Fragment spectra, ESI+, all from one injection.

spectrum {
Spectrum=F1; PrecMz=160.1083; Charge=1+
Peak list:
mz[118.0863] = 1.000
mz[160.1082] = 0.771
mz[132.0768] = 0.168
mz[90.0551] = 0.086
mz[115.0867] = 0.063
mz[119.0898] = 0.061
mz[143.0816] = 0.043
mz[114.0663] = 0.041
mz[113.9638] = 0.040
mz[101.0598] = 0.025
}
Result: Losses from the precursor: C2H4 to 132.0768. Ion formula probably C6H14N3O2+. This scan alone may not settle the call. Elutes at 0.4 min.

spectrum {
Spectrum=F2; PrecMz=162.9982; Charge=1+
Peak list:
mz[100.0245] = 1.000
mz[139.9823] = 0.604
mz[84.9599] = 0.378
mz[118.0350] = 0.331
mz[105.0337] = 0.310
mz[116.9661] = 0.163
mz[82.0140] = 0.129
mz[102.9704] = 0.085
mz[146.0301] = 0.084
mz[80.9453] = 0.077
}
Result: Reads as inorganic or metal-containing ion. This scan alone may not settle the call. Elutes at 0.2 min.

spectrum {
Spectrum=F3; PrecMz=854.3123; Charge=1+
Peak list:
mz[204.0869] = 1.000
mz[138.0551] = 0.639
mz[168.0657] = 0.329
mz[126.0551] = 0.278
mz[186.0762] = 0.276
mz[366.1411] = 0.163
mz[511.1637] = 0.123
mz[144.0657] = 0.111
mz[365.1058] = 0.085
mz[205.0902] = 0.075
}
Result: Ion C32H56NO25+, likely [M+H]+ of C32H55NO25; structure open. Likely class: Organooxygen compounds. Elutes at 0.3 min.
Candidates for C32H55NO25 [M+H]+, with the chance of each: 0.05 CC(=O)NC1C(OC2C(O)C(CO)OC(OC3C(CO)OC(O)C(O)C3O)C2O)OC(CO)C(OC2OC(C)C(O)C(O)C2O)C1OC1OC(CO)C(O)C(O)C1O; 0.05 Glycan LNFP III, CC(=O)NC1C(OC2C(O)C(CO)OC(OC3C(CO)OC(O)C(O)C3O)C2O)OC(CO)C(OC2OC(CO)C(O)C(O)C2O)C1OC1OC(C)C(O)C(O)C1O; 0.04 CC(=O)NC1C(OC2C(CO)OC(OC3C(CO)OC(O)C(O)C3O)C(O)C2O)OC(CO)C(OC2OC(CO)C(O)C(O)C2O)C1OC1OC(C)C(O)C(O)C1O; 0.04 Lacto-N-fucopentaose-2, CC(=O)NC1C(OC2C(O)C(CO)OC(OC(C(O)CO)C(O)C(O)C=O)C2O)OC(CO)C(OC2OC(C)C(O)C(O)C2O)C1OC1OC(CO)C(O)C(O)C1O; 0.82 not listed

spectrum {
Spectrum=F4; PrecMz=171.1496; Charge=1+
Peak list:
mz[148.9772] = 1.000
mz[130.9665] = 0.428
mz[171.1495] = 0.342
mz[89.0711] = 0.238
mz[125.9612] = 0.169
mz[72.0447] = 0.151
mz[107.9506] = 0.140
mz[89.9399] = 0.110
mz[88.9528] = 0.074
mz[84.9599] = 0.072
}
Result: Ion formula probably C9H19N2O+. Some main peaks are unassigned, so the spectrum may be mixed. Elutes at 0.1 min.

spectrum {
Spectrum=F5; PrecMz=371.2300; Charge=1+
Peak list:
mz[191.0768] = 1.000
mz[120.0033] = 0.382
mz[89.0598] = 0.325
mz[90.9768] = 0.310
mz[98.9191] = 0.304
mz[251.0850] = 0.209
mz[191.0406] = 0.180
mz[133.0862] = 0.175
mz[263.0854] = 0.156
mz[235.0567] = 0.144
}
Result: Small ions: 133.0862 C6H13O3+, 89.0598 C4H9O2+. Possible markers: 133.0862 (polyethylene glycol unit), 89.0598 (polyethylene glycol unit). Elutes at 0.2 min.

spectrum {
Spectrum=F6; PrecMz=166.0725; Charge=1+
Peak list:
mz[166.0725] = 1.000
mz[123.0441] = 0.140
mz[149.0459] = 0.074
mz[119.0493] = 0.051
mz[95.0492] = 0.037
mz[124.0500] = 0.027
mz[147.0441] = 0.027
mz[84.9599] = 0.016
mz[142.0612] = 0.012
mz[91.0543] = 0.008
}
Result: Losses from the precursor: NH3 to 149.0459. Ion formula probably C6H8N5O+. Elutes at 0.4 min.

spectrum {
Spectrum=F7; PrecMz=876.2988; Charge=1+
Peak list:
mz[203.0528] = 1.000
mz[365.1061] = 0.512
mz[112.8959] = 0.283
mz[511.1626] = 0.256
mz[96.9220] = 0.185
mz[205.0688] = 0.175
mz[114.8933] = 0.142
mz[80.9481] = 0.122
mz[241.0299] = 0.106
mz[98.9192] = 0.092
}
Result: Ion formula probably C32H55NNaO25+. Elutes at 0.3 min.

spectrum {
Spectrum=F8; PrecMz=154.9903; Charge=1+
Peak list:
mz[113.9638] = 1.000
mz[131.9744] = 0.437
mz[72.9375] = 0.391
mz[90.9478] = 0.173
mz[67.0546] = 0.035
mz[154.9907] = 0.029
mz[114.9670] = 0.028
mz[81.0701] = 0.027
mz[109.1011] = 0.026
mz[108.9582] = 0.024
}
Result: Reads as inorganic or metal-containing ion. Elutes at 0.1 min.

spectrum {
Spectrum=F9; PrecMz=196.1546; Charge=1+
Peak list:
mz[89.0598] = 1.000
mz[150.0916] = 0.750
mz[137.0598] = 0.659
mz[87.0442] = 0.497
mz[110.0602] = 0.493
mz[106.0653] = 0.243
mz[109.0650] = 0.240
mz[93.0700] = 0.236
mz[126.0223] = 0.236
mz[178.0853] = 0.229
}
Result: Composition C8H22NO4+; not identified further. This scan alone may not settle the call. Elutes at 0.4 min.

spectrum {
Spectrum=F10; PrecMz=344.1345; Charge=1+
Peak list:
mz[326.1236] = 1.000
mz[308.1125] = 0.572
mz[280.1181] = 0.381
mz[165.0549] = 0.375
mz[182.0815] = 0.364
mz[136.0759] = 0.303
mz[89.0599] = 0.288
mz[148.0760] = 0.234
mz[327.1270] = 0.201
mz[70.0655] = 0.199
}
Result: Losses from the precursor: H2O to 326.1236, 2 H2O to 308.1125, CH2O2 + H2O to 280.1181, C6H10O5 to 182.0815. [M+H]+ of C15H21NO8; probably N-Fructosyl tyrosine, O=C(O)C(Cc1ccc(O)cc1)NCC1(O)OC(CO)C(O)C1O or a near isomer. Likely class: Carboxylic acids and derivatives. Elutes at 0.4 min.
Candidates for C15H21NO8 [M+H]+, with the chance of each: 0.32 N-Fructosyl tyrosine, O=C(O)C(Cc1ccc(O)cc1)NCC1(O)OC(CO)C(O)C1O; 0.17 N-(1-deoxy-fructopyranos-1-yl)-tyrosine betaine, O=C(O)C(Cc1ccc(O)cc1)NCC1(O)OCC(O)C(O)C1O; 0.08 O=C(O)C(Cc1ccc(O)cc1)NCC(=O)C(O)C(O)C(O)CO; 0.04 NC(Cc1ccc(O)cc1)C(=O)OCC1OC(O)(CO)C(O)C1O; 0.03 O=C(O)C(Cc1ccc(O)cc1)NC1(CO)OC(CO)C(O)C1O; 0.36 not listed

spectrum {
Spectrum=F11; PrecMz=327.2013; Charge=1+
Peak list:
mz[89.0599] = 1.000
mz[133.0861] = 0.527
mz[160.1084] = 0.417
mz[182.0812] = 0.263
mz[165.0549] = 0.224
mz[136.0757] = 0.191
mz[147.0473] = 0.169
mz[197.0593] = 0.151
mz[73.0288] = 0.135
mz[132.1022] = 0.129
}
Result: Small ions: 133.0861 C6H13O3+, 89.0599 C4H9O2+, 73.0288 C3H5O2+. Possible markers: 133.0861 (polyethylene glycol unit), 89.0599 (polyethylene glycol unit). Elutes at 0.4 min.

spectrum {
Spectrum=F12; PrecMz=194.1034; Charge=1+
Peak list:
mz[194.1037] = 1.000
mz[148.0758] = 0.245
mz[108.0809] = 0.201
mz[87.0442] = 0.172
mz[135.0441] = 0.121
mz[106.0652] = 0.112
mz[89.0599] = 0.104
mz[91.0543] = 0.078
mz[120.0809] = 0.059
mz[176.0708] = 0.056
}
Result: Ion formula probably C8H12N5O+. This spectrum alone may not be enough to confirm it. Elutes at 0.5 min.

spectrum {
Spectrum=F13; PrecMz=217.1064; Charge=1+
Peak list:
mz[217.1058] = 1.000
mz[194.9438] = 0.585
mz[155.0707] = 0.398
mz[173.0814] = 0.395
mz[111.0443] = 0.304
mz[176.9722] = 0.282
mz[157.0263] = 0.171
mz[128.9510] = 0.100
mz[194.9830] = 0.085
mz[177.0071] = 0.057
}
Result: Composition C10H17O5+; not identified further. This scan alone may not settle the call. Elutes at 0.1 min.

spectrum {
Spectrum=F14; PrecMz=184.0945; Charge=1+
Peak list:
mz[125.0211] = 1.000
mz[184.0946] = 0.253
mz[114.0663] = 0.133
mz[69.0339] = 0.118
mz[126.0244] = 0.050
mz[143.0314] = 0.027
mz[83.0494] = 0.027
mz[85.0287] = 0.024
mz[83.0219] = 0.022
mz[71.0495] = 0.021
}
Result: Losses from the precursor: C3H9N to 125.0211. Tentatively Carnitine, C[N+](C)(C)CC(O)CC(=O)O (C7H15NO3, [M+Na]+). Elutes at 0.3 min.
Candidates for C7H16NO3 [M+Na]+, with the chance of each: 0.62 Carnitine, C[N+](C)(C)CC(O)CC(=O)O; 0.38 not listed

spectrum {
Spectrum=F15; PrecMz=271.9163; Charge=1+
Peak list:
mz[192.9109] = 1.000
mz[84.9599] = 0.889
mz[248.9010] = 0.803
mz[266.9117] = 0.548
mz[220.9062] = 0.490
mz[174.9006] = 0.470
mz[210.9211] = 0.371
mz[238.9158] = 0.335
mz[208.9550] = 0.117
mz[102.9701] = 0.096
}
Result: Reads as inorganic or metal-containing ion. Elutes at 0.2 min.

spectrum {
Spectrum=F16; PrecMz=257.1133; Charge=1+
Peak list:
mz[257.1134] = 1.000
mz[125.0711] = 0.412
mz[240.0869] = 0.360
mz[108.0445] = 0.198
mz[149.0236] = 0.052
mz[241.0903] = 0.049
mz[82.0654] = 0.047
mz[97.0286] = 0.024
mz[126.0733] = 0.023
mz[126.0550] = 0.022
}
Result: Losses from the precursor: NH3 to 240.0869, C5H8O4 to 125.0711. Tentatively 1-(beta-Ribofuranosyl)-1,4-dihydronicotinamide, NC(=O)C1=CN(C2OC(CO)C(O)C2O)C=CC1 (C11H16N2O5, [M+H]+). Elutes at 0.4 min.
Candidates for C11H16N2O5 [M+H]+, with the chance of each: 0.57 1-(beta-Ribofuranosyl)-1,4-dihydronicotinamide, NC(=O)C1=CN(C2OC(CO)C(O)C2O)C=CC1; 0.03 NC(=O)C1=CN(C2(O)COC(CO)C2O)C=CC1; 0.40 not listed

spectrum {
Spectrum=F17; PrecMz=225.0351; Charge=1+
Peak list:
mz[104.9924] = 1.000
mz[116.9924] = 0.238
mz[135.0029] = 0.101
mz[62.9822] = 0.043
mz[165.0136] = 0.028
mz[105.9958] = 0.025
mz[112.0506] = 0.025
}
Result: Tentative formulas, best first: C5H9N2O8+ (score 0.78, explains 67%). If right, neutral C5H8N2O8, [M+H]+. Elutes at 0.3 min.

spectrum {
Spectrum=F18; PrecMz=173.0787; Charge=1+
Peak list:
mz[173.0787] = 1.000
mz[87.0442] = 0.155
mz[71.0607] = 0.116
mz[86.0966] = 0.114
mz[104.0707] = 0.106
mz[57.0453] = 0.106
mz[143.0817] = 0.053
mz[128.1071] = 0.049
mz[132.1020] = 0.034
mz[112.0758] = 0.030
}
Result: Possibly a dimer of the ion at 87.0442. Small ions: 104.0707 C4H10NO2+, 71.0607 C3H7N2+, 57.0453 C2H5N2+. Elutes at 0.4 min.

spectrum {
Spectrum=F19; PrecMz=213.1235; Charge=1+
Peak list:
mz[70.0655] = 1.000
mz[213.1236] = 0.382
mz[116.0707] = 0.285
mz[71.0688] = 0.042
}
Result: Peaks explained: 116.0707 C5H10NO2+, 70.0655 C4H8N+. [M+H]+ of C10H16N2O3; probably Pro-Pro, O=C(O)C1CCCN1C(=O)C1CCCN1 or a near isomer. Elutes at 0.4 min.
Candidates for C10H16N2O3 [M+H]+, with the chance of each: 0.74 Pro-Pro, O=C(O)C1CCCN1C(=O)C1CCCN1; 0.26 not listed

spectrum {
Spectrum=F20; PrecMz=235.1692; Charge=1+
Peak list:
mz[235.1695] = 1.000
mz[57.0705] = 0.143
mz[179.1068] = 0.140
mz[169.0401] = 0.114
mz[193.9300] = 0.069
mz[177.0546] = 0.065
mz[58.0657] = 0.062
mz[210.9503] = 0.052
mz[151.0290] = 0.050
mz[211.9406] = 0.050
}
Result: Losses from the precursor: C4H8 to 179.1068. [M+H]+ of C15H22O2, probably 3,5-Ditert-butyl-4-hydroxybenzaldehyde, CC(C)(C)c1cc(C=O)cc(C(C)(C)C)c1O. Elutes at 0.1 min.

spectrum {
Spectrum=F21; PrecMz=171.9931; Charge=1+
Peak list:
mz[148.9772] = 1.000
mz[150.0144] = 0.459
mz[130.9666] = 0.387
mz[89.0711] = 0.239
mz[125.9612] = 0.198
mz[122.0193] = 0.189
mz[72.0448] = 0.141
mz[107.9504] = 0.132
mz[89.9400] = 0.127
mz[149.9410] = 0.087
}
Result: Reads as inorganic or metal-containing ion. Elutes at 0.1 min.

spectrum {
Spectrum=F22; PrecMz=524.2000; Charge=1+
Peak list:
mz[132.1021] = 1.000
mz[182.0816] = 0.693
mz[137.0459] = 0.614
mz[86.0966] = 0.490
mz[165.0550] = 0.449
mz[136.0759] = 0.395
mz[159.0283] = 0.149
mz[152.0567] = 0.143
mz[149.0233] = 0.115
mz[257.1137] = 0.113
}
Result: Small ions: 137.0459 C5H5N4O+, 132.1021 C6H14NO2+, 86.0966 C5H12N+. Possible markers: 86.0966 (leucine or isoleucine immonium). Elutes at 0.4 min.

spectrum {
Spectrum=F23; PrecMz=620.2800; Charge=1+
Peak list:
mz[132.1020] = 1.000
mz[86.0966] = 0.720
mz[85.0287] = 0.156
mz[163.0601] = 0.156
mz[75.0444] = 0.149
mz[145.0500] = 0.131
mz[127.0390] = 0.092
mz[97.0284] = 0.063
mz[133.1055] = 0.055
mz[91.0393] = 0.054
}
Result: Small ions: 132.1020 C6H14NO2+, 86.0966 C5H12N+, 85.0287 C4H5O2+. Possible markers: 86.0966 (leucine or isoleucine immonium). Elutes at 0.4 min.

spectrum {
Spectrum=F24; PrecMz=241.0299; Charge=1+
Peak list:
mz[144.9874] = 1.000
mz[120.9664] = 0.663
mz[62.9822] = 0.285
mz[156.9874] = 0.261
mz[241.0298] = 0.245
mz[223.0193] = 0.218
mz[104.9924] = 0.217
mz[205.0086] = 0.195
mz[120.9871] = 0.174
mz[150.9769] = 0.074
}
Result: Losses from the precursor: H2O to 223.0193, 2 H2O to 205.0086. Ion formula probably C17H5O2+. May be an in-source fragment. Some main peaks are unassigned, so the spectrum may be mixed. Elutes at 0.3 min.

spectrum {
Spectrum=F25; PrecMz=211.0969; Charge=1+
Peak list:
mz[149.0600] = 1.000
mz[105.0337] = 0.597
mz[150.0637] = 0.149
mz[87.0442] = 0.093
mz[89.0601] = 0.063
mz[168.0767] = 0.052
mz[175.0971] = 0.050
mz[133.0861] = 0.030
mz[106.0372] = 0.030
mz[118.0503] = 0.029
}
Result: [M+H]+ of C11H14O4; a weak lead is 2-(2-Hydroxyethoxy)ethyl benzoate, O=C(OCCOCCO)c1ccccc1 or something close to it. Likely class: Benzene and substituted derivatives. Elutes at 0.1 min.
Candidates for C11H14O4 [M+H]+, with the chance of each: 0.43 2-(2-Hydroxyethoxy)ethyl benzoate, O=C(OCCOCCO)c1ccccc1; 0.57 not listed

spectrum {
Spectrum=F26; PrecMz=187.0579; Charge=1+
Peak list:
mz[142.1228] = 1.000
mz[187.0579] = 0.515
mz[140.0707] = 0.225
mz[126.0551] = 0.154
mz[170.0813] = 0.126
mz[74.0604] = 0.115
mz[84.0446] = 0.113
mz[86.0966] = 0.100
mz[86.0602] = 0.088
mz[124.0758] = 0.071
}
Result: Ion formula probably C6H12NaO5+. This spectrum alone may not be enough to confirm it. Some main peaks are unassigned, so the spectrum may be mixed. Elutes at 0.5 min.

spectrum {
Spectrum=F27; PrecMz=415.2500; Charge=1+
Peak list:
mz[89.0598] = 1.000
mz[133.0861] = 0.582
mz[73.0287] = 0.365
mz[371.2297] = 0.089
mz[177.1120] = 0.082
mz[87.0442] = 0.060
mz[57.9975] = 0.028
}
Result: Small ions: 133.0861 C6H13O3+, 89.0598 C4H9O2+, 73.0287 C3H5O2+. Possible markers: 133.0861 (polyethylene glycol unit), 89.0598 (polyethylene glycol unit). Tentative formulas, best first: C25H35O5+ (score 0.29, explains 86%); C22H39O5S+ (score 0.12, explains 86%). Elutes at 0.1 min.

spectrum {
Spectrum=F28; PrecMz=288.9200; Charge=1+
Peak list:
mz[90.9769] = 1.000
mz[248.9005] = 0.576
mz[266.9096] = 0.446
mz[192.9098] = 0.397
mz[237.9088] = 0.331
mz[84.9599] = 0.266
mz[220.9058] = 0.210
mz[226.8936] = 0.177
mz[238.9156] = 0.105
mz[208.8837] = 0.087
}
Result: Reads as inorganic or metal-containing ion. Elutes at 0.1 min.

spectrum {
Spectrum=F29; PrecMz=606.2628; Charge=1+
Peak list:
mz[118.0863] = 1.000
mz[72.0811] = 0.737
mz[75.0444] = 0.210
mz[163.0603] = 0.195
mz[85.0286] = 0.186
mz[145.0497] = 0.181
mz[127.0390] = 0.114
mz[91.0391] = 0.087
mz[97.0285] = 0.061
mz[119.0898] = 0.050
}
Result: Ion formula probably C23H44NO17+. Elutes at 0.3 min.

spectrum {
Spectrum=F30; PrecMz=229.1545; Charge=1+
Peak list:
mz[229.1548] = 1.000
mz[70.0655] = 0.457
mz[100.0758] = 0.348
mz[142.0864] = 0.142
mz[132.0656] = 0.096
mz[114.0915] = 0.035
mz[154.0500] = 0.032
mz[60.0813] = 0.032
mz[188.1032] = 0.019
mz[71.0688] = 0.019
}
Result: Fragment formulas: 142.0864 C7H12NO2+, 132.0656 C5H10NO3+, 114.0915 C6H12NO+, 100.0758 C5H10NO+, 70.0655 C4H8N+, 60.0813 C3H10N+. Tentatively Tmap, CC(C(=O)N1CCCC1C(=O)[O-])[N+](C)(C)C (C11H21N2O3, [M]+). Likely class: Carboxylic acids and derivatives. Elutes at 0.4 min.
Candidates for C11H20N2O3 [M]+, with the chance of each: 0.64 Tmap, CC(C(=O)N1CCCC1C(=O)[O-])[N+](C)(C)C; 0.36 not listed

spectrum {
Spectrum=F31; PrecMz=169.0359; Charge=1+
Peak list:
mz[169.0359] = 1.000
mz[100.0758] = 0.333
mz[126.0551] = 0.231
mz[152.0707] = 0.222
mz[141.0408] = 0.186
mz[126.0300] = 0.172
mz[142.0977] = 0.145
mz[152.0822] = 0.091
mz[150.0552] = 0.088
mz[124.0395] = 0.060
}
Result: Losses from the precursor: CO to 141.0408, HNCO to 126.0300. Fragment formulas: 141.0408 C4H5N4O2+, 126.0300 C4H4N3O2+. Composition C5H5N4O3+; not identified further. Elutes at 0.4 min.

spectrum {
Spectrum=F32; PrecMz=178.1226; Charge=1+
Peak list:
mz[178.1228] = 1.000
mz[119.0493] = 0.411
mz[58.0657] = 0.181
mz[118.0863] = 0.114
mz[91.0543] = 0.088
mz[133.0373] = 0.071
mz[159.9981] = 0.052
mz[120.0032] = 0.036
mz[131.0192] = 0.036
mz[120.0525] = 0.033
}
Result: Losses from the precursor: C3H9N to 119.0493. Main product ions: 119.0493 C8H7O+, 91.0543 C7H7+, 58.0657 C3H8N+. [M]+ of C11H16NO, probably trimethyl(phenacyl)azanium, C[N+](C)(C)CC(=O)c1ccccc1. Elutes at 0.2 min.
Candidates for C11H16NO [M]+, with the chance of each: 0.71 trimethyl(phenacyl)azanium, C[N+](C)(C)CC(=O)c1ccccc1; 0.29 not listed

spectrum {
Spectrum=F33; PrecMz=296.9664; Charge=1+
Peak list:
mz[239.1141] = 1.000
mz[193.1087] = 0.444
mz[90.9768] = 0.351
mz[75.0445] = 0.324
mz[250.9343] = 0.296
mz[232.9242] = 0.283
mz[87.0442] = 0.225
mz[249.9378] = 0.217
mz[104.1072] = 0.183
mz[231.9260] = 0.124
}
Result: Reads as inorganic or metal-containing ion. This scan alone may not settle the call. Elutes at 0.2 min.

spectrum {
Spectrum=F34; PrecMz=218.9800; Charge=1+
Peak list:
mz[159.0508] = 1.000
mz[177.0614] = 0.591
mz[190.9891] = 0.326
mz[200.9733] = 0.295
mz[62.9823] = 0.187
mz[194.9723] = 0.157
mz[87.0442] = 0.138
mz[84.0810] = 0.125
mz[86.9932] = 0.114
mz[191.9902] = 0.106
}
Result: Reads as inorganic or metal-containing ion. This scan alone may not settle the call. Elutes at 0.2 min.

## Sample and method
Organism or sample type: Homo sapiens
Mass spectrometer: Q Exactive
Run details: method: C18 reverse phase, positive ESI, Q Exactive; material: feces; time: day 5; extract: ethanol-water (9:1)
Repository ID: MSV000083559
